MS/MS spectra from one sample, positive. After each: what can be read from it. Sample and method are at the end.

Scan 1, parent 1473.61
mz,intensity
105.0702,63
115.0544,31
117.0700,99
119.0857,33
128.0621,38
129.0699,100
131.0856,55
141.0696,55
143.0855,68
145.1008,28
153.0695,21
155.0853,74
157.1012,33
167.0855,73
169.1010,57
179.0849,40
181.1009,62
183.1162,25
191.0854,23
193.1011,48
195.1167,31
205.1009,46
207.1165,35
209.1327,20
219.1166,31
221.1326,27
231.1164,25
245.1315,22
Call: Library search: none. No formula scored well. Small ions: 169.1010 C13H13+, 157.1012 C12H13+, 155.0853 C12H11+, 145.1008 C11H13+, 143.0855 C11H11+, 141.0696 C11H9+, 131.0856 C10H11+, 129.0699 C10H9+, 119.0857 C9H11+, 117.0700 C9H9+, 115.0544 C9H7+, 105.0702 C8H9+. It comes off at 7.7 min.

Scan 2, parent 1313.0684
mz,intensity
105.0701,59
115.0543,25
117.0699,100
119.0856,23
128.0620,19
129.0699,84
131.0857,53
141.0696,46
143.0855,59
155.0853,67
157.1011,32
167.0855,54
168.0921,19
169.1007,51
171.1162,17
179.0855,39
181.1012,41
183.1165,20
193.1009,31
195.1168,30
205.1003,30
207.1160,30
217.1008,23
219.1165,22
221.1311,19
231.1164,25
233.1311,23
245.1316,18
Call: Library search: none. No formula scored well. Small ions: 171.1162 C13H15+, 169.1007 C13H13+, 157.1011 C12H13+, 155.0853 C12H11+, 143.0855 C11H11+, 141.0696 C11H9+, 131.0857 C10H11+, 129.0699 C10H9+, 119.0856 C9H11+, 117.0699 C9H9+, 115.0543 C9H7+, 105.0701 C8H9+. It comes off at 7.7 min.

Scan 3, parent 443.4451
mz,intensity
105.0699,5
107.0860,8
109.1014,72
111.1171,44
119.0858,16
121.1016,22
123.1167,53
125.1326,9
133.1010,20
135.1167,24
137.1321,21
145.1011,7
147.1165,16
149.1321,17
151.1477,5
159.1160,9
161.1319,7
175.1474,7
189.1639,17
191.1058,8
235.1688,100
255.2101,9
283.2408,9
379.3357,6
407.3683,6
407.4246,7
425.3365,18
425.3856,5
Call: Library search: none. No formula scored well. Small ions: 161.1319 C12H17+, 151.1477 C11H19+, 149.1321 C11H17+, 147.1165 C11H15+, 145.1011 C11H13+, 137.1321 C10H17+, 135.1167 C10H15+, 133.1010 C10H13+, 125.1326 C9H17+, 123.1167 C9H15+, 119.0858 C9H11+, 111.1171 C8H15+, 109.1014 C8H13+, 107.0860 C8H11+, 105.0699 C8H9+. It comes off at 7.8 min.

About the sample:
Organisms in the study include: Homo sapiens, Felis catus
MS platform: qExactive
Study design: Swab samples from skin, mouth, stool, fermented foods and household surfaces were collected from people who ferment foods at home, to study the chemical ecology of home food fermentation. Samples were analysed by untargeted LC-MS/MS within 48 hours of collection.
Extract: 70% methanol swab extract
Method: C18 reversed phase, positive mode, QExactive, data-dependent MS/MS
Project: Fermentation Festival Samples GNPS
